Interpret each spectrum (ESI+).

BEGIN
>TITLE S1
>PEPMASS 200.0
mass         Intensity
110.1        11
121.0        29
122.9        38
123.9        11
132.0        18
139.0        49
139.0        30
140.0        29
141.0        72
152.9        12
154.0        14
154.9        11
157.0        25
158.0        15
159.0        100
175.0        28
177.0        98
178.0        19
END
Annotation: Likely inorganic or metal-containing ion. Retention time: 3.9 min.

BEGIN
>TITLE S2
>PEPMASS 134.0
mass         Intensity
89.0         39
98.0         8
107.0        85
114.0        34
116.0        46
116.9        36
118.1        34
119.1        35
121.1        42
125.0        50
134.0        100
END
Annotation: Likely inorganic or metal-containing ion. Retention time: 3.8 min.

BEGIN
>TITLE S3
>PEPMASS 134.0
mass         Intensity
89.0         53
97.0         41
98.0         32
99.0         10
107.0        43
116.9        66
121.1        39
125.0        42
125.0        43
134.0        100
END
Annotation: Likely inorganic or metal-containing ion. Retention time: 4.3 min.

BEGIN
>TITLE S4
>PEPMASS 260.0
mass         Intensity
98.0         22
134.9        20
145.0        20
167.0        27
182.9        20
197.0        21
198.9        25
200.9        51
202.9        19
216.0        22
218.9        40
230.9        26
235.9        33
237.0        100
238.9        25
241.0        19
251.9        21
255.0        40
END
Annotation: Likely inorganic or metal-containing ion. Retention time: 4.3 min.

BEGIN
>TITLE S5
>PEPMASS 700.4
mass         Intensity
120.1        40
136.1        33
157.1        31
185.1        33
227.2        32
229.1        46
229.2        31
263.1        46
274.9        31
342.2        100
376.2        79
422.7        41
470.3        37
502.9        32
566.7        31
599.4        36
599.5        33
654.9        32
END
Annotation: Best ion formula, uncertain: C32H58N7O10+. A better scan would help confirm this. Retention time: 4.2 min.

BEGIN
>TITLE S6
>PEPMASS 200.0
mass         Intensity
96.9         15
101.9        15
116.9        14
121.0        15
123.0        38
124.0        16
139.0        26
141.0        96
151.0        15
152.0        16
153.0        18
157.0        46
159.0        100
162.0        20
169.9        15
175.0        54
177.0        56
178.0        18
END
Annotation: Likely inorganic or metal-containing ion. Retention time: 3.6 min.

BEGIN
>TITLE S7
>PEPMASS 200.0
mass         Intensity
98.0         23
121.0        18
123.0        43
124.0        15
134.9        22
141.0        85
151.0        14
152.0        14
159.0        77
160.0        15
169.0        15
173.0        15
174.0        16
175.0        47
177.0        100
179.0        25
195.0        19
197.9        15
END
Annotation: Likely inorganic or metal-containing ion. Retention time: 3.7 min.

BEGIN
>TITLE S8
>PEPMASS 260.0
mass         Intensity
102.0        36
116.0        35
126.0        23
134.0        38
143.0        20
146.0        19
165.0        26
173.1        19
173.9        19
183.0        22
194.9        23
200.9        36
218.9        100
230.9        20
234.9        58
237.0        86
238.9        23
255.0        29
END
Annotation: Likely inorganic or metal-containing ion. Retention time: 4.3 min.

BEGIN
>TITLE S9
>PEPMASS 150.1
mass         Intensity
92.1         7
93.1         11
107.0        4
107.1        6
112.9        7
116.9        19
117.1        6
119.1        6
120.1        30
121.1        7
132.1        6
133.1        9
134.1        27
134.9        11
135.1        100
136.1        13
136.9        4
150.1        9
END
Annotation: Best ion formula, uncertain: C10H16N+. Retention time: 3.5 min.

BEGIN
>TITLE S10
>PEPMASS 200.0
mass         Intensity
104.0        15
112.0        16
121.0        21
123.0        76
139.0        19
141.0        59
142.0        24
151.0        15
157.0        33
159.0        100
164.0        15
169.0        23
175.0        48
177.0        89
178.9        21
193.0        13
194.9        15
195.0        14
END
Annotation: Likely inorganic or metal-containing ion. Retention time: 3.8 min.

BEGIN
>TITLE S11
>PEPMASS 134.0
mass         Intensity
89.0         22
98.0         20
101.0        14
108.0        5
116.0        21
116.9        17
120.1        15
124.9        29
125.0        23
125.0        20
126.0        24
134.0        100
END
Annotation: Likely inorganic or metal-containing ion. Retention time: 3.5 min.

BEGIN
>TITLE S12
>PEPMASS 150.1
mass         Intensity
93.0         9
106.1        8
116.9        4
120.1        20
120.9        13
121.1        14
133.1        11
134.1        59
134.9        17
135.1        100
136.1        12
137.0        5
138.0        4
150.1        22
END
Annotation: The ion is C10H16N+. Likely class: Pyridines and derivatives. A better scan would help confirm this. Retention time: 3.4 min.

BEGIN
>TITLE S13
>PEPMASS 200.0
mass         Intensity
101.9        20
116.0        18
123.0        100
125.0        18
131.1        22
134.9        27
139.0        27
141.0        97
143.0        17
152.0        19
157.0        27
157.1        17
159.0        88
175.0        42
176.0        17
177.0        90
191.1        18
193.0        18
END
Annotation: Likely inorganic or metal-containing ion. Retention time: 3.8 min.

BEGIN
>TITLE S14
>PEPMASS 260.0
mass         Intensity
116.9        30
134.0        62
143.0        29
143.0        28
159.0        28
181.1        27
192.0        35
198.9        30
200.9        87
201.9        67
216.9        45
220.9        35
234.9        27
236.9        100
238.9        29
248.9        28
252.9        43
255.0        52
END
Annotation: Likely inorganic or metal-containing ion. Retention time: 4.2 min.

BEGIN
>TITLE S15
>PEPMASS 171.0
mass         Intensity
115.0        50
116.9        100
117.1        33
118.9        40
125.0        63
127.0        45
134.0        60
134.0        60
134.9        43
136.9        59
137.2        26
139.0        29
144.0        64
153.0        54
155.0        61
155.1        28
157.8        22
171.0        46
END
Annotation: Likely inorganic or metal-containing ion. Retention time: 4.1 min.

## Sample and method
Sample origin: Homo sapiens
Mass spectrometer: maXis
Sample: method: Bruker maXis qTOF, positive mode, LC-MS/MS; material: sputum; clinical group: cystic fibrosis; extract: ethyl acetate then methanol
Project: CF Sputum Samples Exacerbation Longitudinal
Repository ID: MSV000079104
